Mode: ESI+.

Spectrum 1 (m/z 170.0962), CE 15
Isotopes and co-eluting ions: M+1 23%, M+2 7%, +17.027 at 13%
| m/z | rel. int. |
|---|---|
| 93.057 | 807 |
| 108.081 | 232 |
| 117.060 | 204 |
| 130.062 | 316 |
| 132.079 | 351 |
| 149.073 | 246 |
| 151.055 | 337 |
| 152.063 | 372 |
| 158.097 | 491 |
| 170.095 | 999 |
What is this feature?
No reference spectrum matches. Ranked ion formulas (unconfirmed): C12H12N+, score 0.83. The first would be C12H11N as [M+H]+. Fragments with one fitting formula: 108.081 C7H10N+. RT 13.3 min.

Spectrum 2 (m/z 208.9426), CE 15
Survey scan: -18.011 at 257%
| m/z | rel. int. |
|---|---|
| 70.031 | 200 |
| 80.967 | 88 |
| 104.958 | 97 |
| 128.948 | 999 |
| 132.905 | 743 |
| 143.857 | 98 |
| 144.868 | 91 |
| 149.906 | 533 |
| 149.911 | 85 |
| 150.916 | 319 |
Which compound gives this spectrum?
Reads as inorganic or metal-containing ion. A better scan would help confirm this. RT 13.9 min.

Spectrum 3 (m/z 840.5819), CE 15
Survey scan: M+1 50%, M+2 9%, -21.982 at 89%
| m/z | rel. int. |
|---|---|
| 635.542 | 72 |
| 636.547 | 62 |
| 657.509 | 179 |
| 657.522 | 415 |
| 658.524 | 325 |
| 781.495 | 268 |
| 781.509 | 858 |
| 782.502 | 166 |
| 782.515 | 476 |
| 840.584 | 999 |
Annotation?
Tentative composition C48H84NNaO7P+. This ion alone may not settle the call. RT 11.3 min.
Annotated peaks: 840.584: precursor; 782.515: C44H74NNaO7P+ (loss of C4H10); 781.509: C45H75NaO7P+ (loss of C3H9N)

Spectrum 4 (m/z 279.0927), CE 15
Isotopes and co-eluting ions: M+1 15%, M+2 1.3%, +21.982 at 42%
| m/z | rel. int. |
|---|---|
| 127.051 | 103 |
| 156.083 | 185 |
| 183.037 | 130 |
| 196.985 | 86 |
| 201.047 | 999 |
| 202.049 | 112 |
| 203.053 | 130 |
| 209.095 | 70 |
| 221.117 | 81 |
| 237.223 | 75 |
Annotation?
[M+H]+ of C18H15OP; best candidate, uncertain: Triphenylphosphine oxide, O=P(c1ccccc1)(c1ccccc1)c1ccccc1. Class: Benzene and substituted derivatives. RT 13.0 min.
Annotated peaks: 201.047: C12H10OP+ (loss of C6H6)
Structure candidates for C18H15OP [M+H]+, most likely first: 0.62 Triphenylphosphine oxide, O=P(c1ccccc1)(c1ccccc1)c1ccccc1; 0.38 something else

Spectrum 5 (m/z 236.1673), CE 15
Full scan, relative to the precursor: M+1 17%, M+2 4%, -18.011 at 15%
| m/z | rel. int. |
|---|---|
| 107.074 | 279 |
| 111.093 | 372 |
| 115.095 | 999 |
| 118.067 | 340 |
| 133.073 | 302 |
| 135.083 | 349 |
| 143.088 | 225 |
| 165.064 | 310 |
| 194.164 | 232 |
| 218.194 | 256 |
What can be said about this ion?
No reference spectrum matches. No confident formula. RT 9.8 min.

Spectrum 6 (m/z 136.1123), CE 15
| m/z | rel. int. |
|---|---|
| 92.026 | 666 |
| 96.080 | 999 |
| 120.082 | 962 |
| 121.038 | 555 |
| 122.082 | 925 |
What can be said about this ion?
Tentative composition C9H14N+. The spectrum may be mixed. RT 12.4 min.

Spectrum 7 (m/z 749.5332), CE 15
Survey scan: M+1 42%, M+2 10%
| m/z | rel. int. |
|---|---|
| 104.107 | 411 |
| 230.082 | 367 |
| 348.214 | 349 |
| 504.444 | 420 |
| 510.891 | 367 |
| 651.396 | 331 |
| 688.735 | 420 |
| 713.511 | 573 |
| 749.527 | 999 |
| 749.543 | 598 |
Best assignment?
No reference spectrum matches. No confident formula. Precursor loses 2 H2O to 713.511. Fragments with one fitting formula: 104.107 C5H14NO+. RT 10.1 min.

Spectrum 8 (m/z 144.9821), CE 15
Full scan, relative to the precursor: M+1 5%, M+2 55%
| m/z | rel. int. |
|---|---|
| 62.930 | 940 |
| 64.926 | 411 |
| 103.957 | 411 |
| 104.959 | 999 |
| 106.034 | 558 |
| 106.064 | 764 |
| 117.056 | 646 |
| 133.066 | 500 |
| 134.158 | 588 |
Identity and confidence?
Tentative composition C5H2N2NaS+. A better scan would help confirm this. Much of the strong signal is not assigned to this ion. RT 11.0 min.

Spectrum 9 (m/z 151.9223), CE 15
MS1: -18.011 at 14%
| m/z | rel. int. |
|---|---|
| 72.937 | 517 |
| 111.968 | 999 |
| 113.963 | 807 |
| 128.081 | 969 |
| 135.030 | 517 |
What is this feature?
Reads as inorganic or metal-containing ion. A better scan would help confirm this. RT 14.5 min.

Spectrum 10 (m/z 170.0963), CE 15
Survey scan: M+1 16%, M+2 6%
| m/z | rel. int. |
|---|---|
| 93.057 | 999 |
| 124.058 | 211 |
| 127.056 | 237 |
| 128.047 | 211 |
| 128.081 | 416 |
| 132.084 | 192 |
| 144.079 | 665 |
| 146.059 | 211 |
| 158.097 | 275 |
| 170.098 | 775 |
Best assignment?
Tentative composition C12H12N+. RT 9.8 min.

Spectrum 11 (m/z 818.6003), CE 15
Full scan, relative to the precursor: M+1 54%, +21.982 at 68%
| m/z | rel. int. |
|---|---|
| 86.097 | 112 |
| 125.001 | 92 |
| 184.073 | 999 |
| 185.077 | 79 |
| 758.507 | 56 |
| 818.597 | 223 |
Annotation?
C48H85NO7P+; most likely C48H84NO7P as [M+H]+. No structure assigned. RT 11.5 min.
Annotated peaks: 818.597: precursor; 184.073: C5H15NO4P+; 125.001: C2H6O4P+; 86.097: C5H12N+

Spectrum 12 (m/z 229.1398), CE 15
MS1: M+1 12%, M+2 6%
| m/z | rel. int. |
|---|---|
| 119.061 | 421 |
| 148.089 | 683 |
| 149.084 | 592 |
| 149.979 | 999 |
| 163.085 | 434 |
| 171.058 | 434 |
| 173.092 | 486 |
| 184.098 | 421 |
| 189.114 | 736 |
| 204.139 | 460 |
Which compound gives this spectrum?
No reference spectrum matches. No confident formula. RT 12.6 min.

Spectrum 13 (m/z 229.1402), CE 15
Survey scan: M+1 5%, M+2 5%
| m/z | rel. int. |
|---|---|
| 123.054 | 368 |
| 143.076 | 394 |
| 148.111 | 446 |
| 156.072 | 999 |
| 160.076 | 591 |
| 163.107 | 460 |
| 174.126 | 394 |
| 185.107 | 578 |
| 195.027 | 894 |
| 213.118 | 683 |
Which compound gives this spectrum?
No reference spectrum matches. No confident formula. Fragments with one fitting formula: 163.107 C6H15N2O3+. RT 11.2 min.

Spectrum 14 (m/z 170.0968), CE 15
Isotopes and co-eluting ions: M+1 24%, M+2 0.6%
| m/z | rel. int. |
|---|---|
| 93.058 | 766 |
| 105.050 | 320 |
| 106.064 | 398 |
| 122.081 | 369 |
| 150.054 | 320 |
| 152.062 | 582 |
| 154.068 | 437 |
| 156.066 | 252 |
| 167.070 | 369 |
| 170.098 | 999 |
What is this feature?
Composition C12H12N+; not identified further. A better scan would help confirm this. RT 10.8 min.

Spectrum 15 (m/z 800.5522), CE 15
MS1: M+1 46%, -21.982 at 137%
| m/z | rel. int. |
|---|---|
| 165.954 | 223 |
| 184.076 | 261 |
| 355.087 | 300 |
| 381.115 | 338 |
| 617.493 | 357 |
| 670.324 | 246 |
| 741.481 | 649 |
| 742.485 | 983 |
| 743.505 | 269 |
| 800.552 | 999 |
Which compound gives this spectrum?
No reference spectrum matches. No confident formula. Precursor loses C3H9N to 741.481. RT 11.2 min.

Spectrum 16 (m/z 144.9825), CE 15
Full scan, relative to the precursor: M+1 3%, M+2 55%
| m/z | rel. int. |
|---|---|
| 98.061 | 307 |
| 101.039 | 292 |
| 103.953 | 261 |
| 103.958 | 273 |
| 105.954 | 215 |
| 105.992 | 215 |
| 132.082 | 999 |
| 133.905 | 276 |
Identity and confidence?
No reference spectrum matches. No confident formula. RT 12.2 min.

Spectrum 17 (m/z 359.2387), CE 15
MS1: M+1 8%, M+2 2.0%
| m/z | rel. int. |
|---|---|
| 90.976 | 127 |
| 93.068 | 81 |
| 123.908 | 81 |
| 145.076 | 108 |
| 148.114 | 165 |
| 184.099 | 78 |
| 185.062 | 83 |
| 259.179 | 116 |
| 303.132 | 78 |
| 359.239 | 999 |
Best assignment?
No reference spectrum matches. No confident formula. RT 11.0 min.

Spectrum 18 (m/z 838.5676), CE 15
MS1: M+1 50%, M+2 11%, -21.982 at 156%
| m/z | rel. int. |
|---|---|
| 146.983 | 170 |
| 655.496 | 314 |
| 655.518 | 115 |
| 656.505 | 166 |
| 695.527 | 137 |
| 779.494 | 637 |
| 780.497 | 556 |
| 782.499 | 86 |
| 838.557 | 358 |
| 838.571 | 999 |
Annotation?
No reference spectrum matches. No confident formula. Precursor loses C3H9N to 779.494. RT 11.2 min.

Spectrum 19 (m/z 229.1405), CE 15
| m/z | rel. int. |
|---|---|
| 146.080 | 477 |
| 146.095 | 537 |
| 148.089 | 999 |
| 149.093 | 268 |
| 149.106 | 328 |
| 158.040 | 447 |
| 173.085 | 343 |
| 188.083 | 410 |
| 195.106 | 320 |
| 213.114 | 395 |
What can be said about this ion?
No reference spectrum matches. No confident formula. RT 13.3 min.

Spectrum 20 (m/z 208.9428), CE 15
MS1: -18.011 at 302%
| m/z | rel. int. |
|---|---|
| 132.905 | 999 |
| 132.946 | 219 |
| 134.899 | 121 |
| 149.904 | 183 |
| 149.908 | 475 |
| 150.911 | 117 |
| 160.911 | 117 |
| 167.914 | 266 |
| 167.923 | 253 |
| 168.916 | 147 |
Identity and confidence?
Reads as inorganic or metal-containing ion. A better scan would help confirm this. RT 14.4 min.

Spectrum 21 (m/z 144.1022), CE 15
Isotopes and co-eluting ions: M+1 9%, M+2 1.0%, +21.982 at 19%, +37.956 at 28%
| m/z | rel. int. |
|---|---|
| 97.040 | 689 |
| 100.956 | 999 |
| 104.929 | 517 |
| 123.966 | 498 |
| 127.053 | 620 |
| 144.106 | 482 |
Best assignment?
Tentative composition C7H14NO2+. Much of the strong signal is not assigned to this ion. RT 14.7 min.

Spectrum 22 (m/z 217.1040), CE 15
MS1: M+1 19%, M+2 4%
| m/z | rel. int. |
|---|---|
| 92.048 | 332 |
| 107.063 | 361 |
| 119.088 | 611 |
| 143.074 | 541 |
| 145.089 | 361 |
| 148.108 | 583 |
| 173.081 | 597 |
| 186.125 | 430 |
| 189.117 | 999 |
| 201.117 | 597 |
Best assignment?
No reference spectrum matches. No confident formula. RT 10.8 min.

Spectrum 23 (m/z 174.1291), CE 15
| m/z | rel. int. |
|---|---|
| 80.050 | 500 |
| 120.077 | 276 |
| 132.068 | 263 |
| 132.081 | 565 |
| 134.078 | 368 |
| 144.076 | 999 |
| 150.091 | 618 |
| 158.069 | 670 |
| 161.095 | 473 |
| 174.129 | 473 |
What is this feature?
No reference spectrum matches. No confident formula. Precursor loses C3H6 to 132.081. Fragments with one fitting formula: 132.081 C9H10N+, 80.050 C5H6N+. The spectrum may be mixed. RT 12.7 min.

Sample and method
Mass spectrometer: Waters SYNAPT G2-S
